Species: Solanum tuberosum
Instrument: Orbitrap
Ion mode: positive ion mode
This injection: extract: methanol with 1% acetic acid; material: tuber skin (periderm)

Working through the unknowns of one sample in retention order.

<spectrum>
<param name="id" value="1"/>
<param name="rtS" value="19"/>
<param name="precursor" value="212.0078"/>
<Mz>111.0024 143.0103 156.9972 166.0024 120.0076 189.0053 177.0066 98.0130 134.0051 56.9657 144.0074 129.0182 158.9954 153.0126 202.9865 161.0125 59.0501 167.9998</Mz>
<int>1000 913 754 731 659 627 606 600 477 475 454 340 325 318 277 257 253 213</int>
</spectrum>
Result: Mass differences fit CH2O2 to 166.0024. No confident formula. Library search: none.

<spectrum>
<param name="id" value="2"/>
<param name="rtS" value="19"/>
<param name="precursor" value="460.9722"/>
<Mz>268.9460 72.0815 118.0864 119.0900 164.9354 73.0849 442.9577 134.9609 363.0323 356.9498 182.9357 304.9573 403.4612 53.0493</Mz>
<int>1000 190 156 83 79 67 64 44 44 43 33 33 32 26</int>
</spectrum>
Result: Low-mass fragments fit 118.0864 C5H12NO2+, 72.0815 C4H10N+. No confident formula. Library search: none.

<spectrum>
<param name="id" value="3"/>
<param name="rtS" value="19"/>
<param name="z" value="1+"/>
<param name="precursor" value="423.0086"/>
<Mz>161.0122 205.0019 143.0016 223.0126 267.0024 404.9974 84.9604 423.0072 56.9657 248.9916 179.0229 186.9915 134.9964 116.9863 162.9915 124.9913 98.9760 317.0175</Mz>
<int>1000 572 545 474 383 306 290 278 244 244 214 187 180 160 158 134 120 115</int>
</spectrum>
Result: Reads as metal adduct ion. Confidence 0.62.

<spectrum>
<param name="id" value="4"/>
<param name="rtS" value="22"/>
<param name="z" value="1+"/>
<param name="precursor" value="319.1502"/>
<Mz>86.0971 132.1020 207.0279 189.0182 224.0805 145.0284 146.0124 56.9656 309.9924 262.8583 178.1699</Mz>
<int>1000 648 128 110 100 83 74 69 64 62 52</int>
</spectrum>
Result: C13H23N2O7+; most likely C13H22N2O7 as [M+H]+. No structure assigned. Class: Carboxylic acids and derivatives. This scan alone may not settle the call. Confidence 0.88.
Assigned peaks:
224.0805 = C10H12N2O4+•
145.0284 = C9H5O2+
132.1020 = C6H14NO2+
86.0971 = C5H12N+

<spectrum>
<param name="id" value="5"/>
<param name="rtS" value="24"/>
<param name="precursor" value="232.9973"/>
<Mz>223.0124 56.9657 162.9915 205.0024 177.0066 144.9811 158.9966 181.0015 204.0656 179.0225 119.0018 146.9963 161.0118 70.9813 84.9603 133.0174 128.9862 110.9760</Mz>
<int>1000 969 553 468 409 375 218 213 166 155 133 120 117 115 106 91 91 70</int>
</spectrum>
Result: Reads as calcium adduct ion (CaC6H9O7+). Confidence 0.96.

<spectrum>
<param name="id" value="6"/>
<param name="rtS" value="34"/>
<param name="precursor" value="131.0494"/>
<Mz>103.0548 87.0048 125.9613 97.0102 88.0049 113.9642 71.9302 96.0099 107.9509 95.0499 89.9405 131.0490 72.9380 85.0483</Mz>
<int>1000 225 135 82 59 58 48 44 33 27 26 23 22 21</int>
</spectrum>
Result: Ion formula C9H7O+; adduct and structure open. This scan alone may not settle the call. Confidence 0.98.
Chance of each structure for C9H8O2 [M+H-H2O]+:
Cinnamic acid, O=C(O)C=Cc1ccccc1, p=0.33
not listed, p=0.67
Assigned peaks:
131.0490 = C9H7O+ (precursor)
103.0548 = C8H7+ (loss of CO)

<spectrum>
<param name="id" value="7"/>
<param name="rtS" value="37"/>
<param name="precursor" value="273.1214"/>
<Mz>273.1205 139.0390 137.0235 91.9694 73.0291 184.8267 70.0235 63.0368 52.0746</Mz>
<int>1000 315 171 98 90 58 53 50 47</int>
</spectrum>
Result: C13H18N2NaO3+; most likely C13H18N2O3 as [M+Na]+. No structure assigned. Confidence 0.79.
Assigned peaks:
273.1205 = C13H18N2NaO3+ (precursor)
139.0390 = C7H7O3+
137.0235 = C7H5O3+
73.0291 = C3H5O2+

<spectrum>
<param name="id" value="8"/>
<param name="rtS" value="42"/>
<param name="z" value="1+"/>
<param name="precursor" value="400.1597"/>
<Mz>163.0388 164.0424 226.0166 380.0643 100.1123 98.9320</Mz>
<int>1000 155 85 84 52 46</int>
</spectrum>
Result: C18H26NO9+; most likely C18H22O9 as [M+NH4]+. No structure assigned. This scan alone may not settle the call. Confidence 0.74.
Chance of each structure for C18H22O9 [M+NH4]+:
Ethyl chlorogenate, CCOC(=O)C1(O)CC(O)C(O)C(OC(=O)C=Cc2ccc(O)c(O)c2)C1, p=0.08
CC1(C)OCC(C(CC(O)C(=O)O)OC(=O)C=Cc2ccc(O)c(O)c2)O1, p=0.03
Ethyl 4-O-caffeoylquinate, CCOC(=O)C1(O)CC(O)C(OC(=O)C=Cc2ccc(O)c(O)c2)C(O)C1, p=0.03
not listed, p=0.86
Assigned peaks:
163.0388 = C9H7O3+

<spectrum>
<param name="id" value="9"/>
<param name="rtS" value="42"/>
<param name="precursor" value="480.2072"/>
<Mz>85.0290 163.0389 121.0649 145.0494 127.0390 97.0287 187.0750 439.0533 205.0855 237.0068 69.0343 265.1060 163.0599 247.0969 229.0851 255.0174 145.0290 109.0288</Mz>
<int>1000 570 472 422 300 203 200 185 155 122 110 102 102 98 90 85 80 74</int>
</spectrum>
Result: [M+NH4]+ of C20H30O12; a weak lead is OCC1OC(OCCc2ccc(OC3OC(CO)C(O)C(O)C3O)cc2)C(O)C(O)C1O or something close to it. Confidence 0.52.
Assigned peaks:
247.0969 = C14H15O4+
205.0855 = C12H13O3+
187.0750 = C12H11O2+
163.0599 = C6H11O5+
163.0389 = C9H7O3+
145.0494 = C6H9O4+
145.0290 = C9H5O2+
127.0390 = C6H7O3+
121.0649 = C8H9O+
109.0288 = C6H5O2+
97.0287 = C5H5O2+
85.0290 = C4H5O2+
69.0343 = C4H5O+

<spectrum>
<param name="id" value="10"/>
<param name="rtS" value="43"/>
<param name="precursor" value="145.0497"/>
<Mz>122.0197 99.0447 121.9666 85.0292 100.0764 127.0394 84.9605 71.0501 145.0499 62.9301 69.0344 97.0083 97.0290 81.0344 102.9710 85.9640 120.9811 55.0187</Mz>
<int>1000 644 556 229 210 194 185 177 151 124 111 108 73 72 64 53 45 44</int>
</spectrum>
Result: Ion formula C6H9O4+; adduct and structure open. Some main peaks are unassigned, so the spectrum may be mixed.

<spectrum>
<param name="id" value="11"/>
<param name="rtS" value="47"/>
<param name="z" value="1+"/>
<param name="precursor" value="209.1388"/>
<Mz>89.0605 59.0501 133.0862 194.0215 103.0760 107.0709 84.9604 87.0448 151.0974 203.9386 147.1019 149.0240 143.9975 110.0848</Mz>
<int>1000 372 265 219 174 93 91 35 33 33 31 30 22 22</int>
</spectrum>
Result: [M+H]+ of C9H20O5, probably COCCOCCOCCOCCO. Class: Organooxygen compounds. Confidence 0.80.
Chance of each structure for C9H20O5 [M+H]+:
COCCOCCOCCOCCO, p=0.80
not listed, p=0.20
Assigned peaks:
133.0862 = C6H13O3+ (loss of C3H8O2)
107.0709 = C4H11O3+ from *OCCOCCO
103.0760 = C5H11O2+ from *CCOCCOC
89.0605 = C4H9O2+
59.0501 = C3H7O+

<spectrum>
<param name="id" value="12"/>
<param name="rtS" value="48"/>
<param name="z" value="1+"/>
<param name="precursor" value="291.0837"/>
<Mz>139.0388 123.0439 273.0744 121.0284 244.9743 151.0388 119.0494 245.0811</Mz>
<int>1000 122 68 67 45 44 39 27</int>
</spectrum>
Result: Tentative composition C13H16NaO6+. Confidence 0.66.
Assigned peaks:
273.0744 = C13H14NaO5+ (loss of H2O)
151.0388 = C8H7O3+
139.0388 = C7H7O3+
123.0439 = C7H7O2+
121.0284 = C7H5O2+

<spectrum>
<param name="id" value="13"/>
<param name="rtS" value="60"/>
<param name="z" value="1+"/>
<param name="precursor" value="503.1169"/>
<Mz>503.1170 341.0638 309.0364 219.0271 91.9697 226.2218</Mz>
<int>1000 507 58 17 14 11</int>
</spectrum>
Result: Tentative composition C22H24NaO12+. Confidence 0.85.
Assigned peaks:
503.1170 = C22H24NaO12+ (precursor)
341.0638 = C16H14NaO7+
309.0364 = C15H10NaO6+

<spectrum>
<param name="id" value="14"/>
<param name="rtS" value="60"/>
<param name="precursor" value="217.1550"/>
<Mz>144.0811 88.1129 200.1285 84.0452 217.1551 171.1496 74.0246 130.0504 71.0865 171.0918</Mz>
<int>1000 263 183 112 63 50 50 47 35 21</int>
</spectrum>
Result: C10H21N2O3+; most likely C10H20N2O3 as [M+H]+. No structure assigned. Some main peaks are unassigned, so the spectrum may be mixed.

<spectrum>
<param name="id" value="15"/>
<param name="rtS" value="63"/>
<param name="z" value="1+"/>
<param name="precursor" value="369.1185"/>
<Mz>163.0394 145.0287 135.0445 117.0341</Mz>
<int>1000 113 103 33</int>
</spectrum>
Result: C17H21O9+; most likely C17H20O9 as [M+H]+. No structure assigned. Confidence 0.99.
Chance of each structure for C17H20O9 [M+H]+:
Methyl chlorogenate, COC(=O)C1(O)CC(O)C(O)C(OC(=O)C=Cc2ccc(O)c(O)c2)C1, p=0.30
Methyl-4-O-caffeoylquinate, COC(=O)C1(O)CC(O)C(OC(=O)C=Cc2ccc(O)c(O)c2)C(O)C1, p=0.11
3-O-caffeoyl-1-methylquinic acid, COC1(C(=O)O)CC(O)C(O)C(OC(=O)C=Cc2ccc(O)c(O)c2)C1, p=0.07
COC1(C(=O)O)CC(O)C(OC(=O)C=Cc2ccc(O)c(O)c2)C(O)C1, p=0.03
COC1(C(=O)O)CCC(OC(=O)C=Cc2ccc(O)c(O)c2)C(O)C1O, p=0.03
not listed, p=0.46
Assigned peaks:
163.0394 = C9H7O3+
145.0287 = C9H5O2+
135.0445 = C8H7O2+
